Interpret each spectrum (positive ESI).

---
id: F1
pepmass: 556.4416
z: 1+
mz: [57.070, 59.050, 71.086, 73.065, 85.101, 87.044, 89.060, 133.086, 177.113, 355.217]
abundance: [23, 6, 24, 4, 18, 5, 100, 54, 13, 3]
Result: [M+NH4]+ of C28H58O9; probably Octaethylene glycol monododecyl ether, CCCCCCCCCCCCOCCOCCOCCOCCOCCOCCOCCOCCO or a near isomer. Likely class: Organooxygen compounds. Eluted at 7.1 min.
Annotated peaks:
57.070 C4H9+
59.050 C3H7O+
71.086 C5H11+
73.065 C4H9O+
85.101 C6H13+
87.044 C4H7O2+
89.060 C4H9O2+
133.086 C6H13O3+
177.113 C8H17O4+
Chance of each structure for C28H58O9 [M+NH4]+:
Octaethylene glycol monododecyl ether, CCCCCCCCCCCCOCCOCCOCCOCCOCCOCCOCCOCCO (74%)
other (26%)

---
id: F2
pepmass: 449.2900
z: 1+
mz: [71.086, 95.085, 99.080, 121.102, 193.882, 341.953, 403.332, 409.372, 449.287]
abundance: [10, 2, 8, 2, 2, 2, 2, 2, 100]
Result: Tentative formulas, best first: C26H41O6+, score 0.56. Top candidate: [M+H]+ of C26H40O6. If C26H41O6+: assigned ions: 121.102 C9H13+, 99.080 C6H11O+, 95.085 C7H11+, 71.086 C5H11+. Eluted at 7.1 min.

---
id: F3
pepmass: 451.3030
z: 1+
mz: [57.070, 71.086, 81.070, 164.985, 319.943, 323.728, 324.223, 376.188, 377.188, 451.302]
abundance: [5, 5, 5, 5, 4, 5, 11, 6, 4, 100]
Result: Best ion formula, uncertain: C24H44NaO6+. Eluted at 7.0 min.

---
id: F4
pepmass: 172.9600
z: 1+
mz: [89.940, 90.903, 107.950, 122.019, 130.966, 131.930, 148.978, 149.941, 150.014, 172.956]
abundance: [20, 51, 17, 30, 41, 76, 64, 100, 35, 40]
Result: Reads as inorganic or metal-containing ion. Eluted at 7.1 min.

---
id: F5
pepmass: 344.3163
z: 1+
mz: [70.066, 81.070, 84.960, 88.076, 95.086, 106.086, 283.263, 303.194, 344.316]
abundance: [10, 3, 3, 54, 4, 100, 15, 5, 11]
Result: [M+H]+ of C20H41NO3; probably N,N-bis(2-hydroxyethyl)hexadecanamide, CCCCCCCCCCCCCCCC(=O)N(CCO)CCO or a near isomer. Likely class: Fatty Acyls. Eluted at 7.1 min.
Annotated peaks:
70.066 C4H8N+
88.076 C4H10NO+
106.086 C4H12NO2+
283.263 C18H35O2+
344.316 C20H42NO3+ precursor
Chance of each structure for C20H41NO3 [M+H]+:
N,N-bis(2-hydroxyethyl)hexadecanamide, CCCCCCCCCCCCCCCC(=O)N(CCO)CCO (77%)
other (23%)

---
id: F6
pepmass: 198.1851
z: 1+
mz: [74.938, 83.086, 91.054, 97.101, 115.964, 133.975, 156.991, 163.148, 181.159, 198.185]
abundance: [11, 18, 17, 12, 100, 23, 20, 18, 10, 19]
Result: The ion is C12H24NO+. Some main peaks are unassigned, so the spectrum may be mixed. Eluted at 7.0 min.

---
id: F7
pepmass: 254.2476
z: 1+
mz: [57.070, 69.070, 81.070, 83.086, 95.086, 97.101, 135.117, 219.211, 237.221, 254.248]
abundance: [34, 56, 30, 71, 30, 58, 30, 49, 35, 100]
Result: Ion C16H32NO+, likely [M+H]+ of C16H31NO; structure open. Likely class: Fatty Acyls. Eluted at 7.0 min.
Annotated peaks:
57.070 C4H9+
69.070 C5H9+
81.070 C6H9+
83.086 C6H11+
95.086 C7H11+
97.101 C7H13+
135.117 C10H15+
219.211 C16H27+
237.221 C16H29O+
254.248 C16H32NO+ precursor

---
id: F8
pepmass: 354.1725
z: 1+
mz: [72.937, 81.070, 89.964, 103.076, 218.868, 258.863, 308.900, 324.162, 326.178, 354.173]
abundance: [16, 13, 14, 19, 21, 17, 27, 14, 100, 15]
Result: Tentative formulas, best first: C18H28NO4S+, score 0.14. Mass differences fit CO to 326.178, CH2O to 324.162. Low-mass fragments fit 103.076 C5H11O2+, 81.070 C6H9+. Eluted at 7.1 min.

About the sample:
Organism or sample type: Mus musculus
Mass spectrometer: Q Exactive
Strain: C57BL/6N
Method: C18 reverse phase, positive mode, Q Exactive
Extract: methanol-water (4:1)
Treatment: control (no sleep deprivation)
Health: healthy
Material: serum
Project: ONR Primary - plasma
Keywords: sleep, GNPS, plasma, metabolomics
MassIVE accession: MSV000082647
